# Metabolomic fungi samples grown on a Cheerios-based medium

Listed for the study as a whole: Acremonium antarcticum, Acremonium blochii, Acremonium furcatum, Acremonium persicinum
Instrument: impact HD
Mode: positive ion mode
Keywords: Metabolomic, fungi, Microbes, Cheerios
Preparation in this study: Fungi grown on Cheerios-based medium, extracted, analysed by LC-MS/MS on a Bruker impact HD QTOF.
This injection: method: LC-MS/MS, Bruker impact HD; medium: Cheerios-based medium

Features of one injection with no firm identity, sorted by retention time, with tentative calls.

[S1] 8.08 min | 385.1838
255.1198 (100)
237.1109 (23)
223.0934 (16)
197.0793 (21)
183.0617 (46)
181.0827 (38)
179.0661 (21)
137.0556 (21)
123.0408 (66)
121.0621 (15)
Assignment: Ion formula probably C17H30NaO8+.
Peak assignments: m/z 255.1198 C11H20NaO5+; m/z 223.0934 C10H16NaO4+; m/z 197.0793 C10H13O4+; m/z 183.0617 C7H12NaO4+; m/z 181.0827 C8H14NaO3+; m/z 121.0621 C6H10NaO+

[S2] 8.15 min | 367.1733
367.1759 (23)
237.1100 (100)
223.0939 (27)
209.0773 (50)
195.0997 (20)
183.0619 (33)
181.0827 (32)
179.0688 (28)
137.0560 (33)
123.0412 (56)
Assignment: Ion formula probably C17H28NaO7+. The call may need more than this one scan.
Peak assignments: m/z 223.0939 C10H16NaO4+; m/z 209.0773 C9H14NaO4+; m/z 183.0619 C7H12NaO4+; m/z 181.0827 C8H14NaO3+; m/z 179.0688 C10H11O3+; m/z 137.0560 C6H10NaO2+

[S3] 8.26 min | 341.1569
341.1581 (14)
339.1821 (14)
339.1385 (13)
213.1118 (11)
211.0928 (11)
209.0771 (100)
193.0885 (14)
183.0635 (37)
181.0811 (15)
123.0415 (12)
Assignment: Ion formula probably C15H26NaO7+. The call may need more than this one scan.
Peak assignments: m/z 341.1581 C15H26NaO7+ (precursor); m/z 213.1118 C11H17O4+; m/z 211.0928 C9H16NaO4+; m/z 209.0771 C9H14NaO4+; m/z 183.0635 C9H11O4+

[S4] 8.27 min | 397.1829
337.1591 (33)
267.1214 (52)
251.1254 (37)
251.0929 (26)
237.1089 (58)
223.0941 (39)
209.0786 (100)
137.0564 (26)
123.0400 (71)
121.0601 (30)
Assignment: Composition C18H30NaO8+; not identified further. This scan alone may not settle the call.

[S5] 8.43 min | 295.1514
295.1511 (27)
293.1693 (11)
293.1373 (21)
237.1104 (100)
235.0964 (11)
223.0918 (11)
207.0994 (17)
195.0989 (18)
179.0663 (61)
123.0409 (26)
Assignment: Ion formula probably C14H24NaO5+.

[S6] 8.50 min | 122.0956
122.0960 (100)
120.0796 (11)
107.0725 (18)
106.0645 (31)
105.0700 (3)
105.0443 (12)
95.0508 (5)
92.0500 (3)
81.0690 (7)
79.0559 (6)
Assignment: Likely formula C8H11N ([M+H]+, ion C8H12N+).
Peak assignments: m/z 122.0960 C8H12N+ (precursor); m/z 107.0725 C7H9N+•; m/z 106.0645 C7H8N+; m/z 105.0700 C8H9+; m/z 92.0500 C6H6N+; m/z 81.0690 C6H9+
Chance of each structure for C8H11N [M+H]+: 2,4,6-Trimethylpyridine, Cc1cc(C)nc(C)c1 (21%); 3,5-Xylidine, Cc1cc(C)cc(N)c1 (4%); 2,3-Xylidine, Cc1cccc(N)c1C (3%); 2,4-Dimethylaniline, Cc1ccc(N)c(C)c1 (3%); other (69%)

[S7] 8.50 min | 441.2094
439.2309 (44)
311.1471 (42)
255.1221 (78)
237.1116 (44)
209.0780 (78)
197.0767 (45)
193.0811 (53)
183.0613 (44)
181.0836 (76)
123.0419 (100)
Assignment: Likely formula C20H34O9 ([M+Na]+, ion C20H34NaO9+). This scan alone may not settle the call.
Peak assignments: m/z 311.1471 C16H23O6+; m/z 255.1221 C13H19O5+; m/z 237.1116 C13H17O4+; m/z 209.0780 C9H14NaO4+; m/z 197.0767 C8H14NaO4+; m/z 183.0613 C7H12NaO4+; m/z 181.0836 C8H14NaO3+

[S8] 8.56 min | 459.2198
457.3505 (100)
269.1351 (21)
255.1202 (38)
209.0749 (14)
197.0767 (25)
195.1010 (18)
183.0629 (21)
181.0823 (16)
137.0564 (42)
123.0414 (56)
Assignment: Likely magnesium adduct ion: MgC16H38N3O8Cl+.

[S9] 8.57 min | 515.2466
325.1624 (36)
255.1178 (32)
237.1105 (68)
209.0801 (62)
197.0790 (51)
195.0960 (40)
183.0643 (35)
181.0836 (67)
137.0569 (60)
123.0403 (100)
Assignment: Ion formula probably C23H40NaO11+. This scan alone may not settle the call.
Peak assignments: m/z 325.1624 C17H25O6+; m/z 237.1105 C13H17O4+; m/z 209.0801 C11H13O4+; m/z 183.0643 C9H11O4+; m/z 181.0836 C8H14NaO3+; m/z 137.0569 C6H10NaO2+

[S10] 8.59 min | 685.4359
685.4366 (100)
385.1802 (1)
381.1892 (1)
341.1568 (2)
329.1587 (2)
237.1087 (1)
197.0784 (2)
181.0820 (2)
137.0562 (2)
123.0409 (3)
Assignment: Composition C42H63NaO4P+; not identified further. This ion alone may not settle the call.

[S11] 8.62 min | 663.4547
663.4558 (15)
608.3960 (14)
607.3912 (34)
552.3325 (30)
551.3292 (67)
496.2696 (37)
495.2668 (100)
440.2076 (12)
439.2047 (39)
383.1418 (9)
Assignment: Composition C42H64O4P+; not identified further.

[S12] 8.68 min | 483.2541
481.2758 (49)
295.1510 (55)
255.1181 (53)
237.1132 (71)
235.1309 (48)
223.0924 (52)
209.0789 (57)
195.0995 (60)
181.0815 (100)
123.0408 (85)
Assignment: Ion formula probably C23H40NaO9+. This scan alone may not settle the call.
Peak assignments: m/z 295.1510 C14H24NaO5+; m/z 235.1309 C14H19O3+; m/z 223.0924 C10H16NaO4+

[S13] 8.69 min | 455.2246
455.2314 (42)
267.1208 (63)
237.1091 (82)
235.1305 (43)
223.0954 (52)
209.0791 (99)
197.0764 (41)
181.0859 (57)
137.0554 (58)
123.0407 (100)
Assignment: Likely formula C21H36O9 ([M+Na]+, ion C21H36NaO9+).
Peak assignments: m/z 267.1208 C14H19O5+; m/z 237.1091 C11H18NaO4+; m/z 235.1305 C12H20NaO3+; m/z 223.0954 C12H15O4+; m/z 209.0791 C11H13O4+; m/z 181.0859 C10H13O3+

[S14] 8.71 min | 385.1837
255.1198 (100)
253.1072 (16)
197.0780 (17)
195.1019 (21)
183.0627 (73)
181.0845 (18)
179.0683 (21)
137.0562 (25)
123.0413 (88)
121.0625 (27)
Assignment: Ion formula probably C17H30NaO8+.
Peak assignments: m/z 255.1198 C11H20NaO5+; m/z 197.0780 C8H14NaO4+; m/z 183.0627 C7H12NaO4+; m/z 181.0845 C10H13O3+; m/z 137.0562 C6H10NaO2+; m/z 121.0625 C6H10NaO+

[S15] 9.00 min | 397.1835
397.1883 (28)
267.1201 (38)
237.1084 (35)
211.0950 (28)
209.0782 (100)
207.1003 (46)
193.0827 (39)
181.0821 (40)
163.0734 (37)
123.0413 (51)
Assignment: Likely formula C18H30O8 ([M+Na]+, ion C18H30NaO8+). This scan alone may not settle the call.
Peak assignments: m/z 267.1201 C12H20NaO5+; m/z 237.1084 C11H18NaO4+; m/z 211.0950 C11H15O4+; m/z 209.0782 C9H14NaO4+; m/z 207.1003 C12H15O3+; m/z 193.0827 C9H14NaO3+; m/z 181.0821 C8H14NaO3+
